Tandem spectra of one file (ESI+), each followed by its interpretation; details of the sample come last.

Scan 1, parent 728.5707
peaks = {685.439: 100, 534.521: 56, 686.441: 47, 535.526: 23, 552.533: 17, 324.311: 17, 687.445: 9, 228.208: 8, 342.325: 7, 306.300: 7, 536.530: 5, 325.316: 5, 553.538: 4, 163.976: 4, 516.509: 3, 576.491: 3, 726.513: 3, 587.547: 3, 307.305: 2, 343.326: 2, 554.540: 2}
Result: Tentative composition C41H78NO9+. Some main peaks are unassigned, so the spectrum may be mixed. Observed at 437 s.

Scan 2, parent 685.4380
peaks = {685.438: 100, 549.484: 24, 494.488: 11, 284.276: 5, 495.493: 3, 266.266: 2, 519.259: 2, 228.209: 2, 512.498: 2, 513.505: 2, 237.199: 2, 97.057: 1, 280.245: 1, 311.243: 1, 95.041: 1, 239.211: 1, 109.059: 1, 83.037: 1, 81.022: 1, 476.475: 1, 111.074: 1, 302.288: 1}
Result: Tentative composition C42H63NaO4P+. Another ion of the same compound would help confirm this. Observed at 423 s.

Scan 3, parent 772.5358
peaks = {772.535: (100, "precursor"), 754.521: (3, "C43H73NNaO8+ (H2O lost)"), 755.529: 2, 355.058: 2, 576.537: 1, 158.969: 1, 596.500: (1, "C37H67NNaO3+ (C6H8O6 lost)"), 220.982: 1, 712.519: (1, "C43H70NO7+ (H5NaO2 lost)"), 299.043: 1, 104.951: 1, 616.530: 1, 194.976: 1, 534.529: (1, "C35H68NO2+")}
Result: Tentative composition C43H75NNaO9+. (p = 0.68). Observed at 432 s.

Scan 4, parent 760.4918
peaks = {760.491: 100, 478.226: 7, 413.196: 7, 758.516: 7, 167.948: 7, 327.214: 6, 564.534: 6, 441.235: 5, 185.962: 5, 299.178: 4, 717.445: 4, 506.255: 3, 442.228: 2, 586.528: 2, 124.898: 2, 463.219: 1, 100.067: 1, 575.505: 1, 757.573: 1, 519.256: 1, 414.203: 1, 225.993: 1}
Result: Tentative composition C41H72NNaO8P+. This scan alone may not settle the call. Observed at 431 s.

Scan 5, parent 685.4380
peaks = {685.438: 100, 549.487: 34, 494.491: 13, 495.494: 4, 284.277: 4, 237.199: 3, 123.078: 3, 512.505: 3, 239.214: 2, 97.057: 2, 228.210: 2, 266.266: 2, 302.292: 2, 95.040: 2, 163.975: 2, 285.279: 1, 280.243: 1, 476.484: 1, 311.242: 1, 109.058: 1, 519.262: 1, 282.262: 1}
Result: Tentative composition C42H63NaO4P+. Another ion of the same compound would help confirm this. Observed at 419 s.

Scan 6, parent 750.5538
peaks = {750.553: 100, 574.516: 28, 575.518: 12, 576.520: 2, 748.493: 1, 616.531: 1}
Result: Neutral losses: C6H8O6 to 574.516. Tentative formulas, best first: C43H76NO9+ (score 0.12, explains 87%). Observed at 431 s.

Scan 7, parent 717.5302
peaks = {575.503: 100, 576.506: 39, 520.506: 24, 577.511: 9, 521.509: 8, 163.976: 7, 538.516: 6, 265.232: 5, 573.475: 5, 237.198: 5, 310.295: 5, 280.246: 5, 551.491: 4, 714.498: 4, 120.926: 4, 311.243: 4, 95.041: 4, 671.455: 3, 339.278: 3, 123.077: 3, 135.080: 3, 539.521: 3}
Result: Likely the lipid PE 34:2 (C39H74NO8P, [M+H]+). What was isolated is the M+1 isotope of that ion. (p = 0.75). Observed at 420 s.

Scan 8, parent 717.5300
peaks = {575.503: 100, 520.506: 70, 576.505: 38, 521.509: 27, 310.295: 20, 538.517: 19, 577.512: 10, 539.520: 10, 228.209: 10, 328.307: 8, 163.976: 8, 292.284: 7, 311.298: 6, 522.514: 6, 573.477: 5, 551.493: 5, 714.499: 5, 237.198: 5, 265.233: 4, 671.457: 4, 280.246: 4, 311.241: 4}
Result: Likely the lipid PE 34:2 (C39H74NO8P, [M+H]+). What was isolated is the M+1 isotope of that ion. (p = 0.71). Observed at 418 s.

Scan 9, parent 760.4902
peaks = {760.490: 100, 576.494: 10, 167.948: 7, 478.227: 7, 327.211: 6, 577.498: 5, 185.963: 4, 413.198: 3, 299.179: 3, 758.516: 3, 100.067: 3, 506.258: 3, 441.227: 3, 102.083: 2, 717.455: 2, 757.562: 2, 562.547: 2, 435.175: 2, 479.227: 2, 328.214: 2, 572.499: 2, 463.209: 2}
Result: Tentatively the lipid PE 36:5 (C41H72NO8P, [M+Na]+). Observed at 437 s.

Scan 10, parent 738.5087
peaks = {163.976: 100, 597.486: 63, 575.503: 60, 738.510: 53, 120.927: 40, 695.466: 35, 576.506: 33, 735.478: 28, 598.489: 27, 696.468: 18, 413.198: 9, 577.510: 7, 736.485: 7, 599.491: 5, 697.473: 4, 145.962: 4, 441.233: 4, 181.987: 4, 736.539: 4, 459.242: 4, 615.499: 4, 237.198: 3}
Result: Tentative composition C41H73NO8P+. Observed at 436 s.

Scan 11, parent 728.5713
peaks = {534.522: (100, "C35H68NO2+ (C6H10O7 lost)"), 535.526: 42, 324.311: 36, 685.438: 34, 552.533: (33, "C35H70NO3+ (C6H8O6 lost)"), 686.440: 15, 553.536: 14, 228.208: 12, 306.299: 11, 342.323: 11, 536.529: 8, 325.314: 7, 516.510: (6, "C35H66NO+"), 710.559: (5, "C41H76NO8+ (H2O lost)"), 687.444: 4, 307.302: 4, 517.514: 3, 711.561: 3, 343.326: 3}
Result: Tentative composition C41H78NO9+. Likely class: Sphingolipids. (p = 0.69). Observed at 433 s.

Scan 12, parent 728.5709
peaks = {534.522: (100, "C35H68NO2+ (C6H10O7 lost)"), 685.439: 55, 535.525: 43, 552.533: (32, "C35H70NO3+ (C6H8O6 lost)"), 324.311: 30, 686.441: 28, 306.299: 15, 553.538: 14, 228.208: 13, 342.324: 12, 325.315: 7, 710.558: (7, "C41H76NO8+ (H2O lost)"), 516.508: 6, 536.530: 6, 687.444: 5, 229.214: 3, 517.513: 3, 726.510: 3, 343.330: 3, 711.567: 2, 307.302: 2, 163.976: 2}
Result: Tentative composition C41H78NO9+. (p = 0.69). Observed at 432 s.

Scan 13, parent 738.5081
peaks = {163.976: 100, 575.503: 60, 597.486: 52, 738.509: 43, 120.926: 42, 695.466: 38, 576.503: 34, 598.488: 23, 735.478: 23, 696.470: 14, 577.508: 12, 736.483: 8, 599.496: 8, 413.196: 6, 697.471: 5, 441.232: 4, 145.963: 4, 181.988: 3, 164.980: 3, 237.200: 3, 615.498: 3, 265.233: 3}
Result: Tentative composition C41H73NO8P+. Observed at 438 s.

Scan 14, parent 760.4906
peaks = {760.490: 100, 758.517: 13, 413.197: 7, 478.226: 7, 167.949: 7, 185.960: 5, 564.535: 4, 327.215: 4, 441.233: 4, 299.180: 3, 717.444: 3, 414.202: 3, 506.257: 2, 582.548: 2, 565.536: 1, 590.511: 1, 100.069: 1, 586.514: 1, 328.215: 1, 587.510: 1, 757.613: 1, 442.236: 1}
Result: Tentative composition C41H72NNaO8P+. This scan alone may not settle the call. Observed at 429 s.

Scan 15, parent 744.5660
peaks = {550.518: (100, "C35H68NO3+ (C6H10O7 lost)"), 551.521: 36, 568.530: (29, "C35H70NO4+ (C6H8O6 lost)"), 324.311: 23, 547.527: (19, "C40H67+ (CH11NO10 lost)"), 244.205: (15, "C17H26N+"), 306.300: 12, 569.534: 11, 532.505: (10, "C35H66NO2+"), 163.975: 9, 552.520: 8, 741.520: 8, 565.543: 7, 600.501: (6, "C38H66NO4+ (C3H12O6 lost)"), 548.530: 5, 307.304: 5, 546.524: (5, "C36H68NO2+ (C5H10O8 lost)"), 311.298: 5, 245.208: 5, 194.976: (5, "C4H3O9+"), 325.311: 4, 310.298: 4}
Result: Tentative composition C41H78NO10+. (p = 0.58). Observed at 422 s.

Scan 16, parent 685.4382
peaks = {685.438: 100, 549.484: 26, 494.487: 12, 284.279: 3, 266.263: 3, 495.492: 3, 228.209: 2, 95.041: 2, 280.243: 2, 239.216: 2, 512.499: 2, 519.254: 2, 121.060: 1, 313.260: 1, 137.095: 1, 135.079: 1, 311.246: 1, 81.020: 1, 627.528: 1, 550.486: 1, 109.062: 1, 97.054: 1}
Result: Tentative composition C42H63NaO4P+. Another ion of the same compound would help confirm this. Observed at 421 s.

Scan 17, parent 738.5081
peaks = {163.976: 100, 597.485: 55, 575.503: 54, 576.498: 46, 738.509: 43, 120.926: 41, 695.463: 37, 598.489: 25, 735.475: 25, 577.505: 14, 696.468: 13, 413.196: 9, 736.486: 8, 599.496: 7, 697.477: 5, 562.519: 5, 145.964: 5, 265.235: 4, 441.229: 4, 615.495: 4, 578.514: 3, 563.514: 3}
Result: Tentative composition C41H73NO8P+. Observed at 440 s.

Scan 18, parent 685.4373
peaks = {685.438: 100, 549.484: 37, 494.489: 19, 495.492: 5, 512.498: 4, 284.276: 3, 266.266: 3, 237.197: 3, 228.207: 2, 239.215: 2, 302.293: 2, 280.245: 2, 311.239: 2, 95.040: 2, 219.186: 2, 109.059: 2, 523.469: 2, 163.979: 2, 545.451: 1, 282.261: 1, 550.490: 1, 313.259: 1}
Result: Tentative composition C42H63NaO4P+. Another ion of the same compound would help confirm this. Observed at 418 s.

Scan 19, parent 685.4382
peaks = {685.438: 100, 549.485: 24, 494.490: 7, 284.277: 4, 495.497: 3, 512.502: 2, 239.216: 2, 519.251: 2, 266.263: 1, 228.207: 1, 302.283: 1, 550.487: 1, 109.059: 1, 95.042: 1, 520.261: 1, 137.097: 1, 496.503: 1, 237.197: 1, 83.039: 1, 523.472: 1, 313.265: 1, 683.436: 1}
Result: Tentative composition C42H63NaO4P+. Another ion of the same compound would help confirm this. Observed at 425 s.

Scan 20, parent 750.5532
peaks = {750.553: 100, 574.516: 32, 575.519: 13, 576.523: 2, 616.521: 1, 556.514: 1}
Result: Neutral losses: C6H8O6 to 574.516. Tentative formulas, best first: C43H76NO9+ (score 0.28, explains 87%). Observed at 432 s.

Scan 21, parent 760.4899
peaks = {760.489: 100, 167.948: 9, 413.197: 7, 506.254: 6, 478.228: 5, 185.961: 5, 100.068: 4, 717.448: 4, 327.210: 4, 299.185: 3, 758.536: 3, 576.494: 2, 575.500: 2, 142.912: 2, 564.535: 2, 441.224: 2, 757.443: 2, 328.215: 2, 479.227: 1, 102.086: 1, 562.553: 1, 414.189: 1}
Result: Tentative composition C41H72NNaO8P+. This scan alone may not settle the call. Observed at 435 s.

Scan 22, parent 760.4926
peaks = {760.489: (100, "precursor"), 185.960: 11, 478.226: 11, 167.949: 8, 327.212: 6, 413.199: 6, 758.524: 6, 506.260: (6, "C25H42NNaO6P+"), 441.230: 4, 299.185: 3, 564.541: 3, 717.436: 3, 435.179: 3, 575.506: 2, 100.067: 2, 479.228: 2, 565.529: 2, 456.243: 2, 582.534: 2, 718.459: 2, 124.898: 2, 757.500: 2}
Result: Tentatively the lipid PE 36:5 (C41H72NO8P, [M+Na]+). This scan alone may not settle the call. (p = 0.68). Observed at 433 s.

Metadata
Source: Xenorhabdus hominickii
Acquired on: impact HD
Medium: DSMZ medium 830
Setting: growth temperature 28 C
Strain: DSM 17903
Extract: methanol
Project: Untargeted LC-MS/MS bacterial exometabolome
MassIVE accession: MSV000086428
